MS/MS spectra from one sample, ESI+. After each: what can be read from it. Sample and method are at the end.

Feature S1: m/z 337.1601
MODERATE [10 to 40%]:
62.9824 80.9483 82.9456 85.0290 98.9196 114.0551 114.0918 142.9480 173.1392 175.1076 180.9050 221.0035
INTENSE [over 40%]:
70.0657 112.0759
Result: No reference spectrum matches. Candidate ion formulas, none certain: C13H25N2O8+ 0.23. Mass differences fit C6H10O5 to 175.1076. By mass alone: 114.0918 C6H12NO+, 114.0551 C5H8NO2+, 112.0759 C6H10NO+, 85.0290 C4H5O2+, 70.0657 C4H8N+. tR 23 s.

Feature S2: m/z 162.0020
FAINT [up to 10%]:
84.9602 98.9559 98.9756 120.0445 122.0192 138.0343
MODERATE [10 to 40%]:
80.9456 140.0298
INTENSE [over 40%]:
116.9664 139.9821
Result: Likely inorganic or metal-containing ion. Estimated probability 0.80. tR 47 s.

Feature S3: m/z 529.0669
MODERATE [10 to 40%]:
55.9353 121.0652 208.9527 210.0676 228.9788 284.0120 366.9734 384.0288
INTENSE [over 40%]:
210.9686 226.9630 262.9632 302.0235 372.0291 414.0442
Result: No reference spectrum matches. No confident formula. By mass alone: 121.0652 C8H9O+. tR 250 s.

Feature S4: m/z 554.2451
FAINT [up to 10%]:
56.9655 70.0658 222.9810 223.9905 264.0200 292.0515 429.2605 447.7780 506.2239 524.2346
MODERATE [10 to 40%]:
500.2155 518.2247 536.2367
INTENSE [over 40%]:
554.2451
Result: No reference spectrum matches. No confident formula. Mass differences fit H2O to 536.2367, 2 H2O to 518.2247, 3 H2O to 500.2155. tR 264 s.

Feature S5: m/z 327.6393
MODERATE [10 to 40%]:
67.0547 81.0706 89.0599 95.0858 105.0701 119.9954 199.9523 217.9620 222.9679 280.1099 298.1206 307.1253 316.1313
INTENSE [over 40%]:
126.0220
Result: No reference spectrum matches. No confident formula. By mass alone: 105.0701 C8H9+, 95.0858 C7H11+, 89.0599 C4H9O2+, 81.0706 C6H9+, 67.0547 C5H7+. tR 268 s.

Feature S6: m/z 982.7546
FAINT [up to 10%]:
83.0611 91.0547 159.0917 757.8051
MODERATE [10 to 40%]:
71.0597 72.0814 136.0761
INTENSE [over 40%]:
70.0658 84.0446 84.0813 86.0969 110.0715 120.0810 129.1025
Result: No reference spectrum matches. No confident formula. By mass alone: 159.0917 C10H11N2+, 136.0761 C8H10NO+, 129.1025 C6H13N2O+, 120.0810 C8H10N+, 110.0715 C5H8N3+, 91.0547 C7H7+, 86.0969 C5H12N+, 84.0813 C5H10N+, 84.0446 C4H6NO+, 83.0611 C4H7N2+, 72.0814 C4H10N+, 70.0658 C4H8N+. tR 269 s.

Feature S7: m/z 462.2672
MODERATE [10 to 40%]:
105.0702 [C8H9+] 119.0856 [C9H11+] 133.1012 [C10H13+] 145.1012 [C11H13+] 147.1167 [C11H15+] 159.1167 [C12H15+] 161.1323 [C12H17+] 185.1326 [C14H17+] 199.1479 [C15H19+] 208.0637 [C7H14NO4S+] 319.2417 [C24H31+ (loss of C2H9NO4S)]
INTENSE [over 40%]:
126.0220 [C2H8NO3S+] 337.2520 [C24H33O+ (loss of C2H7NO3S)] 462.2669 [C26H40NO4S+ precursor]
Result: Best ion formula, uncertain: C26H40NO4S+. Estimated probability 0.64. tR 272 s.

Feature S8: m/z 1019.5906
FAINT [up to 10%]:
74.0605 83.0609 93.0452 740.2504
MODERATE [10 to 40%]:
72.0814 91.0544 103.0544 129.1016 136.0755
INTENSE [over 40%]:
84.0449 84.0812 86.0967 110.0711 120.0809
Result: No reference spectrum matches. No confident formula. By mass alone: 120.0809 C8H10N+, 110.0711 C5H8N3+, 103.0544 C8H7+, 93.0452 C5H5N2+, 91.0544 C7H7+, 86.0967 C5H12N+, 84.0812 C5H10N+, 84.0449 C4H6NO+, 83.0609 C4H7N2+, 74.0605 C3H8NO+, 72.0814 C4H10N+. tR 286 s.

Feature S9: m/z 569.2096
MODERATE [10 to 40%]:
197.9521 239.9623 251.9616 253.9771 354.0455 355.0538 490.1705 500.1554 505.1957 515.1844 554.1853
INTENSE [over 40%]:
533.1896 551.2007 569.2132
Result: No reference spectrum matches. Candidate ion formulas, none certain: C24H33N4O12+ 0.29. Mass differences fit H2O to 551.2007, 2 H2O to 533.1896, CH2O2 + H2O to 505.1957. tR 292 s.

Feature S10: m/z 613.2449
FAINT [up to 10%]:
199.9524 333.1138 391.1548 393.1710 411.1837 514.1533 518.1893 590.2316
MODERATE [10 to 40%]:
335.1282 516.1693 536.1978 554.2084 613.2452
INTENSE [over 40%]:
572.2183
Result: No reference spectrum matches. Candidate ion formulas, none certain: C27H42N4O8PS+ 0.09. tR 294 s.

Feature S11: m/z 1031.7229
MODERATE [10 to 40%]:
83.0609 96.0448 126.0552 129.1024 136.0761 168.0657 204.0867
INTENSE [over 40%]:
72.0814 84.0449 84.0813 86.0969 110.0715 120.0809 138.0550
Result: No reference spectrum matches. No confident formula. By mass alone: 168.0657 C8H10NO3+, 138.0550 C7H8NO2+, 136.0761 C8H10NO+, 129.1024 C6H13N2O+, 126.0552 C6H8NO2+, 120.0809 C8H10N+, 110.0715 C5H8N3+, 96.0448 C5H6NO+, 86.0969 C5H12N+, 84.0813 C5H10N+, 84.0449 C4H6NO+, 83.0609 C4H7N2+, 72.0814 C4H10N+. tR 312 s.

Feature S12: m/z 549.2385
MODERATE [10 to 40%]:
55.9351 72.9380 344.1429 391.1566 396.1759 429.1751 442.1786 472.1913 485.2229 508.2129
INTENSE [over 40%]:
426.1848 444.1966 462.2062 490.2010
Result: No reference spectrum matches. Candidate ion formulas, none certain: C34H33N2O5+ 0.87. Top candidate: [M+H]+ of C34H32N2O5. Assuming C34H33N2O5+: fragment formulas: 508.2129 C32H30NO5+, 490.2010 C32H28NO4+, 485.2229 C33H29N2O2+, 472.1913 C32H26NO3+, 462.2062 C31H28NO3+, 444.1966 C31H26NO2+, 426.1848 C31H24NO+, 396.1759 C30H22N+, 391.1566 C24H23O5+, 344.1429 C26H18N+. Mass differences fit CH2O2 + H2O to 485.2229. tR 315 s.

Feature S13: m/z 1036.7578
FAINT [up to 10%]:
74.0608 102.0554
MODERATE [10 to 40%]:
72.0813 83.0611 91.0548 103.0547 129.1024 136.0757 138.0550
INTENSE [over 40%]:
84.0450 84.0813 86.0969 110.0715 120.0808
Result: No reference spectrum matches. No confident formula. By mass alone: 138.0550 C7H8NO2+, 136.0757 C8H10NO+, 129.1024 C6H13N2O+, 120.0808 C8H10N+, 110.0715 C5H8N3+, 103.0547 C8H7+, 102.0554 C4H8NO2+, 91.0548 C7H7+, 86.0969 C5H12N+, 84.0813 C5H10N+, 84.0450 C4H6NO+, 83.0611 C4H7N2+, 74.0608 C3H8NO+, 72.0813 C4H10N+. tR 323 s.

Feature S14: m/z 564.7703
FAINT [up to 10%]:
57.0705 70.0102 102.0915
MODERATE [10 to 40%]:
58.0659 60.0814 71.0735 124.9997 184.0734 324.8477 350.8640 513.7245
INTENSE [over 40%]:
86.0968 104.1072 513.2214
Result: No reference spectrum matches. No confident formula. By mass alone: 104.1072 C5H14NO+, 102.0915 C5H12NO+, 86.0968 C5H12N+, 60.0814 C3H10N+, 58.0659 C3H8N+, 57.0705 C4H9+. tR 394 s.

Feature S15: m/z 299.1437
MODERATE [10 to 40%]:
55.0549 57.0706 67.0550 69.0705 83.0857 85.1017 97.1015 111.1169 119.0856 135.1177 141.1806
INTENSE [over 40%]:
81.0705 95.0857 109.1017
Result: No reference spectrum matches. Candidate ion formulas, none certain: C22H19O+ 0.73. Assuming C22H19O+: assigned ions: 119.0856 C9H11+, 95.0857 C7H11+, 83.0857 C6H11+, 81.0705 C6H9+, 69.0705 C5H9+, 67.0550 C5H7+, 57.0706 C4H9+, 55.0549 C4H7+. tR 425 s.

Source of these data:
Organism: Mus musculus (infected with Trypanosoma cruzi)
Mass spectrometer: Q Exactive
Extract: methanol (100%)
Method: polar C18, positive mode, Q Exactive
Health: acute Chagas disease
Treatment: vehicle
Material: blood plasma
Latitude and longitude as deposited: 35.19 N, 97.44 W
Data set: Carnitine Blood Plasma Acute and Chronic Stage - Positive Mode
MassIVE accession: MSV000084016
